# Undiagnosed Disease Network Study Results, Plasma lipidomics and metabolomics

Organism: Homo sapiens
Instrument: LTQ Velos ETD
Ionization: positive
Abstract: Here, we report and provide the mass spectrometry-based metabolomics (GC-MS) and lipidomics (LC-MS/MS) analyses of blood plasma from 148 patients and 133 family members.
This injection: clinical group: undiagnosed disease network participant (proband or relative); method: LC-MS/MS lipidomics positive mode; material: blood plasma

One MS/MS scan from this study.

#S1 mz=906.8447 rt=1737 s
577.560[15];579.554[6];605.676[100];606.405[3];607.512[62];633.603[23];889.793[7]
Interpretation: Ion formula probably C57H112NO6+. This scan alone may not settle the call.
